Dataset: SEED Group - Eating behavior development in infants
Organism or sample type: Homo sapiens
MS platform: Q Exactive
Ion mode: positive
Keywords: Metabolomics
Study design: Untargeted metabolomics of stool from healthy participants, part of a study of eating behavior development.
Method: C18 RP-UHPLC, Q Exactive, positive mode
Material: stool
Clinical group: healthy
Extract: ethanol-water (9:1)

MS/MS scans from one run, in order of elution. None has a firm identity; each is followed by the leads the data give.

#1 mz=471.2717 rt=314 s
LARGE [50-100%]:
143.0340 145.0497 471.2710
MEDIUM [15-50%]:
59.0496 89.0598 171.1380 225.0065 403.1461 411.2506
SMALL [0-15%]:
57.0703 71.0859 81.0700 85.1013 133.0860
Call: Best ion formula, uncertain: C26H40NaO6+. Confidence 0.55.
Peak formulas, by exact mass: 57.0703 = C4H9+; 59.0496 = C3H7O+; 71.0859 = C5H11+; 81.0700 = C6H9+; 85.1013 = C6H13+; 143.0340 = C6H7O4+; 145.0497 = C6H9O4+; 171.1380 = C10H19O2+; 411.2506 = C24H36NaO4+ loss of C2H4O2; 471.2710 = precursor

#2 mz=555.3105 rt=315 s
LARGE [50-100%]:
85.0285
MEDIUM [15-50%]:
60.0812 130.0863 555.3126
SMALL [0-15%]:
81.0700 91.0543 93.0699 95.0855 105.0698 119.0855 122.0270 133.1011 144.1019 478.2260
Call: Low-mass fragments fit 144.1019 C7H14NO2+, 130.0863 C6H12NO2+, 119.0855 C9H11+, 105.0698 C8H9+, 95.0855 C7H11+, 93.0699 C7H9+, 91.0543 C7H7+, 85.0285 C4H5O2+, 81.0700 C6H9+, 60.0812 C3H10N+. Commonly read as 85.0285 (the acylcarnitine marker), though other structures fit. Formula candidates: C28H47N2O7S+ 0.14. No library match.

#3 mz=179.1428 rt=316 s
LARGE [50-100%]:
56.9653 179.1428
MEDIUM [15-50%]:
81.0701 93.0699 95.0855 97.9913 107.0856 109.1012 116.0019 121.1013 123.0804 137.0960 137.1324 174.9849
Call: The ion is C12H19O+. Confidence 1.00.
Peak formulas, by exact mass: 81.0701 = C6H9+ loss of C6H10O; 93.0699 = C7H9+ loss of C5H10O; 95.0855 = C7H11+ loss of C5H8O; 107.0856 = C8H11+ loss of C4H8O; 109.1012 = C8H13+ loss of C4H6O; 121.1013 = C9H13+ loss of C3H6O; 123.0804 = C8H11O+ loss of C4H8; 137.0960 = C9H13O+ loss of C3H6; 137.1324 = C10H17+ loss of C2H2O; 179.1428 = precursor

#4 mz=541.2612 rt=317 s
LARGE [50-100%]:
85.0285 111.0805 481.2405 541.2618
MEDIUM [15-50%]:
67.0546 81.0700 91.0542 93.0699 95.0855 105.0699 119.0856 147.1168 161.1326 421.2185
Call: C25H42NaO11+; most likely C25H42O11 as [M+Na]+. No structure assigned. This ion alone may not settle the call. Confidence 0.85.
Peak formulas, by exact mass: 67.0546 = C5H7+; 81.0700 = C6H9+; 85.0285 = C4H5O2+; 91.0542 = C7H7+; 93.0699 = C7H9+; 95.0855 = C7H11+; 105.0699 = C8H9+; 111.0805 = C7H11O+; 119.0856 = C9H11+; 147.1168 = C11H15+; 161.1326 = C12H17+; 421.2185 = C21H34NaO7+; 481.2405 = C23H38NaO9+ loss of C2H4O2; 541.2618 = precursor

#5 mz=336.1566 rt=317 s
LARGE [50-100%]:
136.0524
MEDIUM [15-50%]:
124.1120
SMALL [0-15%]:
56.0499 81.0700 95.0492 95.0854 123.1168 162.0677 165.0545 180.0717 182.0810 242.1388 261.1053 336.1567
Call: Best ion formula, uncertain: C15H27ClNO5+. Confidence 0.50.
Candidates for C15H26ClNO5 [M+H]+, with the chance of each: 0.15 CC1(C)CC(OC(=O)CCC(=O)O)CC(C)(C)N1OCCCl (in silico); 0.85 not listed
Peak formulas, by exact mass: 81.0700 = C6H9+; 123.1168 = C9H15+; 124.1120 = C8H14N+; 136.0524 = C5H11ClNO+; 182.0810 = C9H12NO3+; 242.1388 = C12H20NO4+ loss of C3H7ClO; 336.1567 = precursor

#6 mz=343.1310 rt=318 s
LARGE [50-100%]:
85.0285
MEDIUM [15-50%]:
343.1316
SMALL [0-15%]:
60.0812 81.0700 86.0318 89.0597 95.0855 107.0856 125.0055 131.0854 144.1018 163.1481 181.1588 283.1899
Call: Low-mass fragments fit 85.0285 C4H5O2+, 81.0700 C6H9+, 60.0812 C3H10N+. Commonly read as 85.0285 (the acylcarnitine marker), though other structures fit. Formula candidates: C15H23N2O5S+ 0.12. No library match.

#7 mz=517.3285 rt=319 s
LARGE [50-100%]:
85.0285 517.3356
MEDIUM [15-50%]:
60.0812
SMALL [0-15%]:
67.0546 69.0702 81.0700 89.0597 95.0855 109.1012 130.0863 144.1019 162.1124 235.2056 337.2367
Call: Low-mass fragments fit 162.1124 C7H16NO3+, 144.1019 C7H14NO2+, 130.0863 C6H12NO2+, 109.1012 C8H13+, 95.0855 C7H11+, 85.0285 C4H5O2+, 81.0700 C6H9+, 69.0702 C5H9+, 60.0812 C3H10N+. Commonly read as 85.0285 (the acylcarnitine marker), though other structures fit. Formula candidates: C26H49N2O6S+ 0.12; C29H45N2O6+ 0.09. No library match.

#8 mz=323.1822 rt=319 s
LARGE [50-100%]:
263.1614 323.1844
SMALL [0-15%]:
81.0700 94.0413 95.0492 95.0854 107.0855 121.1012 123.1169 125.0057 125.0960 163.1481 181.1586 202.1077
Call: C16H28NaO5+; most likely C16H28O5 as [M+Na]+. No structure assigned. Confidence 0.74.
Peak formulas, by exact mass: 81.0700 = C6H9+; 95.0492 = C6H7O+; 95.0854 = C7H11+; 107.0855 = C8H11+; 121.1012 = C9H13+; 123.1169 = C9H15+; 125.0960 = C8H13O+; 163.1481 = C12H19+; 181.1586 = C12H21O+; 263.1614 = C14H24NaO3+ loss of C2H4O2; 323.1844 = precursor
